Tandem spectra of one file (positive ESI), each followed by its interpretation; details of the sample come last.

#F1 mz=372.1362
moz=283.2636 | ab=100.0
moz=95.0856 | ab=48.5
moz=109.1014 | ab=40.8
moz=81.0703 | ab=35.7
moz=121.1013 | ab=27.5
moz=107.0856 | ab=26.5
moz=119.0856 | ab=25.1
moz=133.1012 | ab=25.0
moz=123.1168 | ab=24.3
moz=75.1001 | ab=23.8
Small ions: 123.1168 C9H15+, 119.0856 C9H11+, 109.1014 C8H13+, 107.0856 C8H11+, 95.0856 C7H11+, 81.0703 C6H9+. RT 610 s.

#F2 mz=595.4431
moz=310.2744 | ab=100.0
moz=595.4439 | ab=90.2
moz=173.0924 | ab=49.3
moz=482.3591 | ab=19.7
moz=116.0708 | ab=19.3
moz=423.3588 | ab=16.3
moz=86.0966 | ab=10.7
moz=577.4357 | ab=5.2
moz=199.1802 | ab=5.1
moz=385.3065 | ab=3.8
Tentative composition C32H59N4O6+. RT 446 s.
Peak formulas, by exact mass: 86.0966 = C5H12N+; 116.0708 = C5H10NO2+; 173.0924 = C7H13N2O3+; 199.1802 = C11H23N2O+; 310.2744 = C19H36NO2+; 423.3588 = C25H47N2O3+; 482.3591 = C26H48N3O5+; 595.4439 = C32H59N4O6+ precursor

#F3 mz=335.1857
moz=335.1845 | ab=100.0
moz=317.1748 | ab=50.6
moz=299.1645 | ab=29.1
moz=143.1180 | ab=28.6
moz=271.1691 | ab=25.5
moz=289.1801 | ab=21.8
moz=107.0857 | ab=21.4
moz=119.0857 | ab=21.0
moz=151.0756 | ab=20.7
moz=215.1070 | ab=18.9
Mass differences fit H2O to 317.1748, 2 H2O to 299.1645, CH2O2 to 289.1801, CH2O2 + H2O to 271.1691. Small ions: 151.0756 C9H11O2+, 143.1180 C7H15N2O+, 119.0857 C9H11+, 107.0857 C8H11+. RT 427 s.

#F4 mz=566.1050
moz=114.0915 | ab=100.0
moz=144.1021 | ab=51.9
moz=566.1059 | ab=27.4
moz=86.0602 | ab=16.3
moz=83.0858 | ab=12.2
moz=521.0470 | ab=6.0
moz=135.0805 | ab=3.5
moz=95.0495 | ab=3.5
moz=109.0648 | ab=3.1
Small ions: 144.1021 C7H14NO2+, 114.0915 C6H12NO+, 86.0602 C4H8NO+, 83.0858 C6H11+. Ranked ion formulas (unconfirmed): C26H20N3O12+, score 0.09. RT 363 s.

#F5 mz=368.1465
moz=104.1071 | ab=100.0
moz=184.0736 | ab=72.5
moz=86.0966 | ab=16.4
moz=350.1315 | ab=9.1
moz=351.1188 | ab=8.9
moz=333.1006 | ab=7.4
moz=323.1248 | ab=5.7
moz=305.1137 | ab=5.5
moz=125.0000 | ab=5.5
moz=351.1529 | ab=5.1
Small ions: 104.1071 C5H14NO+, 86.0966 C5H12N+. Ranked ion formulas (unconfirmed): C16H22N3O7+, score 0.48. RT 82 s.

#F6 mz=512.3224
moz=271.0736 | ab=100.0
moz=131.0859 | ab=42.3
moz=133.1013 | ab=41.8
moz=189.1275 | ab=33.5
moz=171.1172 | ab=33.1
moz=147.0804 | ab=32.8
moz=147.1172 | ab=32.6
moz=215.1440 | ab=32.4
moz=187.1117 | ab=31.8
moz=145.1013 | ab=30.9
Likely formula C27H42O8 ([M+NH4]+, ion C27H46NO8+). RT 525 s.
Peak formulas, by exact mass: 131.0859 = C10H11+; 147.0804 = C10H11O+; 147.1172 = C11H15+; 171.1172 = C13H15+; 187.1117 = C13H15O+; 189.1275 = C13H17O+; 215.1440 = C15H19O+

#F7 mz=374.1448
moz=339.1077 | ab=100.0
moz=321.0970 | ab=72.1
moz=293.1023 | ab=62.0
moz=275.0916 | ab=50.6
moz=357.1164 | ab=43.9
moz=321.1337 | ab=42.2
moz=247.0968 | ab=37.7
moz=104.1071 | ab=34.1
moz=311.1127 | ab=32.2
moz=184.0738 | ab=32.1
Mass differences fit H2O + NH3 to 339.1077. Ranked ion formulas (unconfirmed): C16H24NO9+, score 0.83. Assuming C16H24NO9+: peaks explained: 339.1077 C16H19O8+, 321.0970 C16H17O7+, 311.1127 C15H19O7+, 293.1023 C15H17O6+, 275.0916 C15H15O5+, 247.0968 C14H15O4+. RT 167 s.

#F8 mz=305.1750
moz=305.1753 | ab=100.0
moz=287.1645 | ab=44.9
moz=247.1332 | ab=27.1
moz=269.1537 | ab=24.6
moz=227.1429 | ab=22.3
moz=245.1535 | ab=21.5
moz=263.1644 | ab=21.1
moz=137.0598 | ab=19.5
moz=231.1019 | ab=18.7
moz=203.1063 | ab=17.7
The ion is C18H25O4+. This scan alone may not settle the call. RT 364 s.
Peak formulas, by exact mass: 137.0598 = C8H9O2+; 203.1063 = C13H15O2+; 227.1429 = C16H19O+ (loss of C2H6O3); 231.1019 = C14H15O3+ (loss of C4H10O); 245.1535 = C16H21O2+ (loss of C2H4O2); 247.1332 = C15H19O3+ (loss of C3H6O); 263.1644 = C16H23O3+ (loss of C2H2O); 269.1537 = C18H21O2+ (loss of 2 H2O); 287.1645 = C18H23O3+ (loss of H2O); 305.1753 = C18H25O4+ precursor

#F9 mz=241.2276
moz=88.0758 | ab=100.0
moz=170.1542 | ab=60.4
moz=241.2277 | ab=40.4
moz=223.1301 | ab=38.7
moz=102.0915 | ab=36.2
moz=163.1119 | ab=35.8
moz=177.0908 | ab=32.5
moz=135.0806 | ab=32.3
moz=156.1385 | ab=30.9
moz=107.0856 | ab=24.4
The ion is C14H29N2O+. This scan alone may not settle the call. RT 181 s.

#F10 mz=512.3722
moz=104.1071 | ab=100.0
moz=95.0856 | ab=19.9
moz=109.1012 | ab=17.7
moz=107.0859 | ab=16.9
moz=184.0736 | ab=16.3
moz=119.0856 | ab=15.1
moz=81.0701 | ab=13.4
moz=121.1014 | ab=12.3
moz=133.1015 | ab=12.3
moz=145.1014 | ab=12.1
Likely formula C25H54NO7P ([M+H]+, ion C25H55NO7P+). Likely class: Glycerophospholipids. This scan alone may not settle the call. RT 599 s.
Peak formulas, by exact mass: 81.0701 = C6H9+; 95.0856 = C7H11+; 104.1071 = C5H14NO+; 107.0859 = C8H11+; 109.1012 = C8H13+; 119.0856 = C9H11+; 184.0736 = C5H15NO4P+
Candidates for C25H54NO7P [M+H]+, with the chance of each: 1-O-(2-methoxyhexadecyl)-glycerol-3-phosphocholine, CCCCCCCCCCCCCCC(COCC(O)COP(=O)([O-])OCC[N+](C)(C)C)OC, p=30%; none of these, p=70%

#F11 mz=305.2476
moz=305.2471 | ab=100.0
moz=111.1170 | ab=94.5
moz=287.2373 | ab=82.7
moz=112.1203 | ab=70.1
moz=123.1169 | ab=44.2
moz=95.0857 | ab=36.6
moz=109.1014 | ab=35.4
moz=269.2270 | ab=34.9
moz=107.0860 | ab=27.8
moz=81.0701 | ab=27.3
Likely formula C20H32O2 ([M+H]+, ion C20H33O2+). RT 645 s.
Peak formulas, by exact mass: 81.0701 = C6H9+; 95.0857 = C7H11+; 107.0860 = C8H11+; 109.1014 = C8H13+; 111.1170 = C8H15+; 123.1169 = C9H15+; 269.2270 = C20H29+ (loss of 2 H2O); 287.2373 = C20H31O+ (loss of H2O); 305.2471 = C20H33O2+ precursor

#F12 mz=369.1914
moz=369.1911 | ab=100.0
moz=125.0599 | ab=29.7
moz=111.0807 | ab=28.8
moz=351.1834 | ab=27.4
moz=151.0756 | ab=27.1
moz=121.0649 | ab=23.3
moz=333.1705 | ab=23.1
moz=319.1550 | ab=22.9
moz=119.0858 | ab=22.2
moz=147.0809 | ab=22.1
Likely formula C19H28O7 ([M+H]+, ion C19H29O7+). RT 483 s.
Peak formulas, by exact mass: 111.0807 = C7H11O+; 119.0858 = C9H11+; 121.0649 = C8H9O+; 125.0599 = C7H9O2+; 147.0809 = C10H11O+; 151.0756 = C9H11O2+; 319.1550 = C18H23O5+ (loss of CH6O2); 333.1705 = C19H25O5+ (loss of 2 H2O); 369.1911 = C19H29O7+ precursor

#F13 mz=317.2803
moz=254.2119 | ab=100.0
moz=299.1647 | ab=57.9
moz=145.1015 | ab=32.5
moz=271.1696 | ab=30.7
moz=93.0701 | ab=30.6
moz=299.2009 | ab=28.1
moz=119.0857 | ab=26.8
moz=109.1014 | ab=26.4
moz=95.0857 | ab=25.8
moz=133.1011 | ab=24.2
Small ions: 109.1014 C8H13+, 95.0857 C7H11+, 93.0701 C7H9+. RT 520 s.

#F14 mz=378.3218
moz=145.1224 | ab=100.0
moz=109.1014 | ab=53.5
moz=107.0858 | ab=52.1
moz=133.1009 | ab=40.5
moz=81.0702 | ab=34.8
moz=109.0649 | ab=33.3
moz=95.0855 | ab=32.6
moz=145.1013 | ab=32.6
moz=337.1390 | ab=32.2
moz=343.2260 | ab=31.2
Tentative composition C20H44NO5+. The call may need more than this one scan. RT 612 s.
Peak formulas, by exact mass: 81.0702 = C6H9+; 95.0855 = C7H11+; 107.0858 = C8H11+; 109.0649 = C7H9O+; 109.1014 = C8H13+; 145.1224 = C8H17O2+
Candidates for C20H40O5 [M+NH4]+, with the chance of each: 1,6,11,16,21-pentaoxacyclopentacosane, C1CCOCCCCOCCCCOCCCCOCCCCOC1, p=29%; none of these, p=71%

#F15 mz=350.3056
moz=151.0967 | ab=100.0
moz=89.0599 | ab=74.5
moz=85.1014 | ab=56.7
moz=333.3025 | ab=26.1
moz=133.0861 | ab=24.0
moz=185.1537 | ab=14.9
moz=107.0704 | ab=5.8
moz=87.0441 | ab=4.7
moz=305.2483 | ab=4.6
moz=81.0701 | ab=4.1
Tentative composition C22H40NO2+. This scan alone may not settle the call. RT 643 s.
Peak formulas, by exact mass: 81.0701 = C6H9+; 85.1014 = C6H13+; 87.0441 = C4H7O2+; 185.1537 = C11H21O2+; 305.2483 = C20H33O2+ (loss of C2H7N); 333.3025 = C22H39NO+•

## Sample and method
Source given for the study: Ocean Environmental Samples
Instrument: Q Exactive
Method: Q Exactive
Title: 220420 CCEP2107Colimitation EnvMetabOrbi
